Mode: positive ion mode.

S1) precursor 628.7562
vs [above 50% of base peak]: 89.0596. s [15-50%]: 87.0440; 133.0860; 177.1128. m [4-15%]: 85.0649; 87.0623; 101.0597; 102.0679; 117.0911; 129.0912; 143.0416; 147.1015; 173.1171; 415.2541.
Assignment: By mass alone: 173.1171 C9H17O3+, 147.1015 C7H15O3+, 129.0912 C7H13O2+, 117.0911 C6H13O2+, 101.0597 C5H9O2+, 89.0596 C4H9O2+, 87.0440 C4H7O2+, 85.0649 C5H9O+. Commonly read as 89.0596 (polyethylene glycol unit), though other structures fit. No formula scored well. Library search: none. Eluted at 8.4 min.

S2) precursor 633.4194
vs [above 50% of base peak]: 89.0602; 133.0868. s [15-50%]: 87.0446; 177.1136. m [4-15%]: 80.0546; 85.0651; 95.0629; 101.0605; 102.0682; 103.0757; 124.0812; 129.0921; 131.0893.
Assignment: By mass alone: 103.0757 C5H11O2+, 85.0651 C5H9O+. No formula scored well. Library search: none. Eluted at 8.5 min.

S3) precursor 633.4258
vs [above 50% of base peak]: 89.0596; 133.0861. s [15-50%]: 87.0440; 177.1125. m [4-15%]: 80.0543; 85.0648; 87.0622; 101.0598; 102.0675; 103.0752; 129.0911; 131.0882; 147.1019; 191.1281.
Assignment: By mass alone: 129.0911 C7H13O2+, 103.0752 C5H11O2+, 101.0598 C5H9O2+, 89.0596 C4H9O2+, 87.0440 C4H7O2+, 85.0648 C5H9O+. Commonly read as 89.0596 (polyethylene glycol unit), though other structures fit. No formula scored well. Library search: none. Eluted at 8.6 min.

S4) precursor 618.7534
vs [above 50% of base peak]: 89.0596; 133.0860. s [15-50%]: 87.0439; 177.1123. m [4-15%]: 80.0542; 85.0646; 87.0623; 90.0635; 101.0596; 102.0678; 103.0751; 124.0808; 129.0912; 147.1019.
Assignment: By mass alone: 147.1019 C7H15O3+, 129.0912 C7H13O2+, 103.0751 C5H11O2+, 101.0596 C5H9O2+, 89.0596 C4H9O2+, 87.0439 C4H7O2+. Commonly read as 89.0596 (polyethylene glycol unit), though other structures fit. No formula scored well. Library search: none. Eluted at 8.6 min.

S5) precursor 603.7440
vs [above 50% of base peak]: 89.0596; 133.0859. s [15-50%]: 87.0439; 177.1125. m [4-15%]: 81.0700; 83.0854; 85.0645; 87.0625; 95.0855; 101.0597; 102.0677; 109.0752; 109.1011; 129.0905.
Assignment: By mass alone: 129.0905 C7H13O2+, 109.1011 C8H13+, 101.0597 C5H9O2+, 95.0855 C7H11+, 89.0596 C4H9O2+, 87.0439 C4H7O2+, 85.0645 C5H9O+, 83.0854 C6H11+, 81.0700 C6H9+. Commonly read as 89.0596 (polyethylene glycol unit), though other structures fit. No formula scored well. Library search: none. Eluted at 8.6 min.

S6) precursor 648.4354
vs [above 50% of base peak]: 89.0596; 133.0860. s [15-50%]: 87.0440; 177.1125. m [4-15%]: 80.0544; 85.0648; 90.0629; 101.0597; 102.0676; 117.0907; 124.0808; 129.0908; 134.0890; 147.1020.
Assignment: By mass alone: 129.0908 C7H13O2+, 117.0907 C6H13O2+, 101.0597 C5H9O2+, 89.0596 C4H9O2+, 87.0440 C4H7O2+, 85.0648 C5H9O+. Commonly read as 89.0596 (polyethylene glycol unit), though other structures fit. No formula scored well. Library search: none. Eluted at 8.7 min.

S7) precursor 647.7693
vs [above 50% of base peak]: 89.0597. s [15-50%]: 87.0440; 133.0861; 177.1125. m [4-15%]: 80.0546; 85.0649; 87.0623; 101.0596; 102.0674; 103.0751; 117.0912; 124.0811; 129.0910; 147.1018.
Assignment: By mass alone: 147.1018 C7H15O3+, 129.0910 C7H13O2+, 117.0912 C6H13O2+, 101.0596 C5H9O2+, 89.0597 C4H9O2+, 87.0440 C4H7O2+. Commonly read as 89.0597 (polyethylene glycol unit), though other structures fit. No formula scored well. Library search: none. Eluted at 8.7 min.

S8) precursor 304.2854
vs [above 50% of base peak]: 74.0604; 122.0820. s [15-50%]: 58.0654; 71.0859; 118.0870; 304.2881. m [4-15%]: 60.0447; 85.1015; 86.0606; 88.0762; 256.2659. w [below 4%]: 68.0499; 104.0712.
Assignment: Ion C17H38NO3+, likely [M+H]+ of C17H37NO3; structure open. Eluted at 8.7 min.
Chance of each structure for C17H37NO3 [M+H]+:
  N,N-bis(2-hydroxyethyl)tridecan-1-amine oxide, CCCCCCCCCCCCC[N+]([O-])(CCO)CCO: 51%
  CCCCCCCCCCCC(C)[N+]([O-])(CCO)CCO (in silico): 3%
  none of these: 46%
Peak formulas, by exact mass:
  58.0654: C3H8N+
  60.0447: C2H6NO+
  71.0859: C5H11+
  74.0604: C3H8NO+
  85.1015: C6H13+
  86.0606: C4H8NO+
  88.0762: C4H10NO+
  118.0870: C5H12NO2+ (C12H26O lost)
  122.0820: C4H12NO3+ (C13H26 lost)
  304.2881: C17H38NO3+ precursor

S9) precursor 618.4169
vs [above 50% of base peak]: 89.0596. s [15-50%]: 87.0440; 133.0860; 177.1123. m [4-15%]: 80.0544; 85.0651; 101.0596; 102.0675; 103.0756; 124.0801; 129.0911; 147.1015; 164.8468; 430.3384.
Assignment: By mass alone: 129.0911 C7H13O2+, 103.0756 C5H11O2+, 101.0596 C5H9O2+, 89.0596 C4H9O2+, 87.0440 C4H7O2+. Commonly read as 89.0596 (polyethylene glycol unit), though other structures fit. No formula scored well. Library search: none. Eluted at 8.7 min.

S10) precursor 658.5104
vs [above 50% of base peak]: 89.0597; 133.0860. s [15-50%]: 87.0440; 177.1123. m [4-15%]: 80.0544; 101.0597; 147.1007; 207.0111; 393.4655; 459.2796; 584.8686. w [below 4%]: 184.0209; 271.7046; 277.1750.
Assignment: Ion C33H72NO11+, likely [M+NH4]+ of C33H68O11; structure open. Eluted at 8.7 min.
Chance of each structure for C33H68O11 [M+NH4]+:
  C13-Alcohol-10-ethoxylate, CCCCCCCCCCCCCOCCOCCOCCOCCOCCOCCOCCOCCOCCOCCO: 23%
  CCCCCCCCCCCC(C)OCCOCCOCCOCCOCCOCCOCCOCCOCCOCCO: 20%
  CC(C)CCCCCCCCCCOCCOCCOCCOCCOCCOCCOCCOCCOCCOCCO: 5%
  none of these: 52%
Peak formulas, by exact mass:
  87.0440: C4H7O2+
  89.0597: C4H9O2+
  101.0597: C5H9O2+
  147.1007: C7H15O3+
  459.2796: C20H43O11+ (C13H29N lost)

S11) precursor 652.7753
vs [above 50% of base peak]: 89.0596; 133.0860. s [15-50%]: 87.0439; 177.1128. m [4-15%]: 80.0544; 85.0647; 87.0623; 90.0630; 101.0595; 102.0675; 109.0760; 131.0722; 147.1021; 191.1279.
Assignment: By mass alone: 109.0760 C6H9N2+, 101.0595 C5H9O2+, 89.0596 C4H9O2+, 87.0439 C4H7O2+, 85.0647 C5H9O+. Commonly read as 89.0596 (polyethylene glycol unit), though other structures fit. No formula scored well. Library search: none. Eluted at 8.8 min.

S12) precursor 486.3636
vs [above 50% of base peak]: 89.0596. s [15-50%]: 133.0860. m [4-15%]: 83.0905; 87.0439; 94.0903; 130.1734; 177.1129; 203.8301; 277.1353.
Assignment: Tentatively CCCCCCCOCCOCCOCCOCCOCCOCCOCCOCCO (C23H48O9, [M+NH4]+). Eluted at 8.9 min.
Chance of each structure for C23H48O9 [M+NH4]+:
  CCCCCCCOCCOCCOCCOCCOCCOCCOCCOCCO: 50%
  CCC(C)CCCOCCOCCOCCOCCOCCOCCOCCOCCO: 7%
  none of these: 43%
Peak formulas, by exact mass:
  87.0439: C4H7O2+
  89.0596: C4H9O2+

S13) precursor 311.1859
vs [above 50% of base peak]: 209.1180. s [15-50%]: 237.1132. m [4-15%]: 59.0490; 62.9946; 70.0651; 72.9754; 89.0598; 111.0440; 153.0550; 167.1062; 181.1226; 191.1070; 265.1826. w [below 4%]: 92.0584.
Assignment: Ion C17H27O5+, likely [M+H]+ of C17H26O5; structure open. Eluted at 8.9 min.
Peak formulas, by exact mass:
  59.0490: C3H7O+
  111.0440: C6H7O2+
  153.0550: C8H9O3+ (C9H18O2 lost)
  167.1062: C10H15O2+ (C7H12O3 lost)
  181.1226: C11H17O2+ (C6H10O3 lost)
  191.1070: C12H15O2+ (C5H12O3 lost)
  209.1180: C12H17O3+ (C5H10O2 lost)

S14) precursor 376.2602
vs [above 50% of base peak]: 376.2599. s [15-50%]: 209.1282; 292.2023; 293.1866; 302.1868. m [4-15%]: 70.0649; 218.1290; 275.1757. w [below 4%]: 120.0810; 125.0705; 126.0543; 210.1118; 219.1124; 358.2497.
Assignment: Tentatively CC(C)(C)C(=O)Nc1cc(NC(=O)C(C)(C)C)cc(NC(=O)C(C)(C)C)c1 (C21H33N3O3, [M+H]+). Eluted at 8.9 min.
Chance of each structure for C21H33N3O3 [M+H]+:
  CC(C)(C)C(=O)Nc1cc(NC(=O)C(C)(C)C)cc(NC(=O)C(C)(C)C)c1: 69%
  none of these: 31%
Peak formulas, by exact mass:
  70.0649: C4H8N+
  120.0810: C8H10N+
  125.0705: C6H9N2O+
  126.0543: C6H8NO2+
  209.1282: C11H17N2O2+ (C10H17NO lost)
  210.1118: C11H16NO3+ (C10H18N2 lost)
  218.1290: C12H16N3O+ (C9H18O2 lost)
  219.1124: C12H15N2O2+ (C9H19NO lost)
  275.1757: C16H23N2O2+ (C5H11NO lost)
  292.2023: C16H26N3O2+ (C5H8O lost)
  293.1866: C16H25N2O3+ (C5H9N lost)
  302.1868: C17H24N3O2+ (C4H10O lost)
  358.2497: C21H32N3O2+ (H2O lost)
  376.2599: C21H34N3O3+ precursor

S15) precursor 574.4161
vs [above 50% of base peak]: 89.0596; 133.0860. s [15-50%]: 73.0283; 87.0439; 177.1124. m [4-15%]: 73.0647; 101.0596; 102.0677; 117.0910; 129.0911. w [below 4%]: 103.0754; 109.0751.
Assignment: Tentatively CCCCCCCOCCOCCOCCOCCOCCOCCOCCOCCOCCOCCO (C27H56O11, [M+NH4]+). Class: Organooxygen compounds. Eluted at 8.9 min.
Chance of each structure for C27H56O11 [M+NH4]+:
  CCCCCCCOCCOCCOCCOCCOCCOCCOCCOCCOCCOCCO: 50%
  none of these: 50%
Peak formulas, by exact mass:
  73.0283: C3H5O2+
  73.0647: C4H9O+
  87.0439: C4H7O2+
  89.0596: C4H9O2+
  101.0596: C5H9O2+
  117.0910: C6H13O2+
  129.0911: C7H13O2+

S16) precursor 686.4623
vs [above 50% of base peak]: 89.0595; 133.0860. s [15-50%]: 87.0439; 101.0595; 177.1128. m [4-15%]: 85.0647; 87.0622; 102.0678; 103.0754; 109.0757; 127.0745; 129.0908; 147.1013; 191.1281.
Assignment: By mass alone: 147.1013 C7H15O3+, 129.0908 C7H13O2+, 109.0757 C6H9N2+, 103.0754 C5H11O2+, 101.0595 C5H9O2+, 89.0595 C4H9O2+, 87.0439 C4H7O2+, 85.0647 C5H9O+. Commonly read as 89.0595 (polyethylene glycol unit), though other structures fit. No formula scored well. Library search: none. Eluted at 8.9 min.

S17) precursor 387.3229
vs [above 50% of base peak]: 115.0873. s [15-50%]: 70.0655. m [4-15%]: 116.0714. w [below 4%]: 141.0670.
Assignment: Tentatively 3-hydroxyhexadecanoyl ornithine, CCCCCCCCCCCCCC(O)CC(=O)NC(CCCN)C(=O)O or a related isomer (C21H42N2O4, [M+H]+). Eluted at 8.9 min.
Chance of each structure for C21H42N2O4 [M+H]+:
  3-hydroxyhexadecanoyl ornithine, CCCCCCCCCCCCCC(O)CC(=O)NC(CCCN)C(=O)O: 56%
  none of these: 44%
Peak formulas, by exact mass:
  70.0655: C4H8N+
  115.0873: C5H11N2O+
  116.0714: C5H10NO2+

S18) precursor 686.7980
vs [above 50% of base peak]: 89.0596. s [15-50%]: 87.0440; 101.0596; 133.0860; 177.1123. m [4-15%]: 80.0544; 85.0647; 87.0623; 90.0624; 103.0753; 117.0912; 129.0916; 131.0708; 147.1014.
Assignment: By mass alone: 147.1014 C7H15O3+, 117.0912 C6H13O2+, 103.0753 C5H11O2+, 101.0596 C5H9O2+, 89.0596 C4H9O2+, 87.0440 C4H7O2+, 85.0647 C5H9O+. Commonly read as 89.0596 (polyethylene glycol unit), though other structures fit. No formula scored well. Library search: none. Eluted at 8.9 min.

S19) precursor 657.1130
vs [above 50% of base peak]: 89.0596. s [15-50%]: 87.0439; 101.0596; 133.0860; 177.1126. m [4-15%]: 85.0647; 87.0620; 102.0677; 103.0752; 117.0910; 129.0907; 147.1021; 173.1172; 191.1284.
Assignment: By mass alone: 129.0907 C7H13O2+, 103.0752 C5H11O2+, 101.0596 C5H9O2+, 89.0596 C4H9O2+, 87.0439 C4H7O2+, 85.0647 C5H9O+. Commonly read as 89.0596 (polyethylene glycol unit), though other structures fit. No formula scored well. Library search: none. Eluted at 9.0 min.

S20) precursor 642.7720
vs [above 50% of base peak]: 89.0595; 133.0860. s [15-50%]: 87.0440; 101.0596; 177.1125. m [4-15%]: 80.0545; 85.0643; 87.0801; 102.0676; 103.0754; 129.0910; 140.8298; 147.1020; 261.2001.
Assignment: By mass alone: 129.0910 C7H13O2+, 103.0754 C5H11O2+, 101.0596 C5H9O2+, 89.0595 C4H9O2+, 87.0801 C5H11O+, 87.0440 C4H7O2+, 85.0643 C5H9O+. Commonly read as 89.0595 (polyethylene glycol unit), though other structures fit. No formula scored well. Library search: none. Eluted at 9.0 min.

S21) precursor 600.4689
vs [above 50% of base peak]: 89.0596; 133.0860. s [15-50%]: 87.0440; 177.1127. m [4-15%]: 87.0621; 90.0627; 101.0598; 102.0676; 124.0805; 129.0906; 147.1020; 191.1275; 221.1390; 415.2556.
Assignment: Tentatively Polidocanol, CCCCCCCCCCCCOCCOCCOCCOCCOCCOCCOCCOCCOCCO or a related isomer (C30H62O10, [M+NH4]+). Eluted at 9.0 min.
Chance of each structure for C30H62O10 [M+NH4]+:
  Polidocanol, CCCCCCCCCCCCOCCOCCOCCOCCOCCOCCOCCOCCOCCO: 64%
  none of these: 36%
Peak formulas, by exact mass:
  87.0440: C4H7O2+
  89.0596: C4H9O2+
  101.0598: C5H9O2+
  129.0906: C7H13O2+
  147.1020: C7H15O3+
  191.1275: C9H19O4+
  221.1390: C10H21O5+

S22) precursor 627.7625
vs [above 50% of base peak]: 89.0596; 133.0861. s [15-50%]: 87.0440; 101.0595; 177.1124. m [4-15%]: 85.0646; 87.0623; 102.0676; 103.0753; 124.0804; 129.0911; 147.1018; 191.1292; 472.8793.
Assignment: By mass alone: 147.1018 C7H15O3+, 129.0911 C7H13O2+, 103.0753 C5H11O2+, 101.0595 C5H9O2+, 89.0596 C4H9O2+, 87.0440 C4H7O2+, 85.0646 C5H9O+. Commonly read as 89.0596 (polyethylene glycol unit), though other structures fit. No formula scored well. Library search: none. Eluted at 9.0 min.

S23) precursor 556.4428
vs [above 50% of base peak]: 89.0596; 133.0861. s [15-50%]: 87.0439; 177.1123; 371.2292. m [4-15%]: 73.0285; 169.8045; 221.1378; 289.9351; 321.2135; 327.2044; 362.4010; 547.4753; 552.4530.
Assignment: [M+NH4]+ of C28H58O9; probably Octaethylene glycol monododecyl ether, CCCCCCCCCCCCOCCOCCOCCOCCOCCOCCOCCOCCO or a near isomer. Eluted at 9.0 min.
Chance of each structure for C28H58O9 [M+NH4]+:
  Octaethylene glycol monododecyl ether, CCCCCCCCCCCCOCCOCCOCCOCCOCCOCCOCCOCCO: 73%
  none of these: 27%
Peak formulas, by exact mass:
  73.0285: C3H5O2+
  87.0439: C4H7O2+
  89.0596: C4H9O2+
  221.1378: C10H21O5+

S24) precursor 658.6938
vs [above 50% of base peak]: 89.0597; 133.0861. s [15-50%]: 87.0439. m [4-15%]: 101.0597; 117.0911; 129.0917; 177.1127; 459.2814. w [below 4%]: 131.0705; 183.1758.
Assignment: By mass alone: 101.0597 C5H9O2+, 89.0597 C4H9O2+, 87.0439 C4H7O2+. Commonly read as 89.0597 (polyethylene glycol unit), though other structures fit. No formula scored well. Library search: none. Eluted at 9.0 min.

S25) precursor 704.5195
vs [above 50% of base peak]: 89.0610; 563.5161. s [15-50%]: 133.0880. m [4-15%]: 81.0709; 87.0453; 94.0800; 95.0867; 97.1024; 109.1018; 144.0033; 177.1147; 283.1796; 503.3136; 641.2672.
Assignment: Tentative composition C34H74NO13+. A better scan would help confirm this. Eluted at 9.0 min.

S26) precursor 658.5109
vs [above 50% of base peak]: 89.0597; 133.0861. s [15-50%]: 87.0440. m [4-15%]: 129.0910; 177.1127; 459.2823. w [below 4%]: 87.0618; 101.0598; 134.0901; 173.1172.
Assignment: Ion C33H72NO11+, likely [M+NH4]+ of C33H68O11; structure open. Eluted at 9.1 min.
Chance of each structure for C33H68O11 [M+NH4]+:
  C13-Alcohol-10-ethoxylate, CCCCCCCCCCCCCOCCOCCOCCOCCOCCOCCOCCOCCOCCOCCO: 23%
  CCCCCCCCCCCC(C)OCCOCCOCCOCCOCCOCCOCCOCCOCCOCCO: 20%
  CC(C)CCCCCCCCCCOCCOCCOCCOCCOCCOCCOCCOCCOCCOCCO: 5%
  none of these: 52%
Peak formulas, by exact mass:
  87.0440: C4H7O2+
  89.0597: C4H9O2+
  129.0910: C7H13O2+

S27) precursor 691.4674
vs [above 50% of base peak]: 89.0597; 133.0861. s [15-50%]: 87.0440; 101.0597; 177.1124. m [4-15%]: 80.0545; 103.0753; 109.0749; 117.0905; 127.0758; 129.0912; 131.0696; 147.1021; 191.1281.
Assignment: By mass alone: 127.0758 C7H11O2+, 117.0905 C6H13O2+, 103.0753 C5H11O2+, 101.0597 C5H9O2+, 89.0597 C4H9O2+, 87.0440 C4H7O2+. Commonly read as 89.0597 (polyethylene glycol unit), though other structures fit. No formula scored well. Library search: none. Eluted at 9.1 min.

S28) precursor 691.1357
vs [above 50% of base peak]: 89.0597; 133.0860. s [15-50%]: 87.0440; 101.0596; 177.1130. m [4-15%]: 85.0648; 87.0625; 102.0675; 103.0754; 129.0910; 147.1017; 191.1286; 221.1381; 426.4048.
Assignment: By mass alone: 147.1017 C7H15O3+, 129.0910 C7H13O2+, 103.0754 C5H11O2+, 101.0596 C5H9O2+, 89.0597 C4H9O2+, 87.0440 C4H7O2+, 85.0648 C5H9O+. Commonly read as 89.0597 (polyethylene glycol unit), though other structures fit. Tentative formulas, best first: C21H32N4O20P+ 0.09. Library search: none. Eluted at 9.1 min.

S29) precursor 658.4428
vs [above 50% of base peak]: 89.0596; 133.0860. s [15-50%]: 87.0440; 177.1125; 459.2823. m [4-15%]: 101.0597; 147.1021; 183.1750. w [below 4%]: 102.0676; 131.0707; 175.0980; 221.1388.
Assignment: Probably PE 28:0, C33H66NO8P, as [M+Na]+. This ion alone may not settle the call. Eluted at 9.1 min.
Peak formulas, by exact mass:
  87.0440: C4H7O2+
  101.0597: C5H9O2+
  147.1021: C7H15O3+
  183.1750: C12H23O+

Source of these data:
Instrument: Orbitrap ID-X
Method: Orbitrap ID-X LC-MS/MS
Run type: blank
Project: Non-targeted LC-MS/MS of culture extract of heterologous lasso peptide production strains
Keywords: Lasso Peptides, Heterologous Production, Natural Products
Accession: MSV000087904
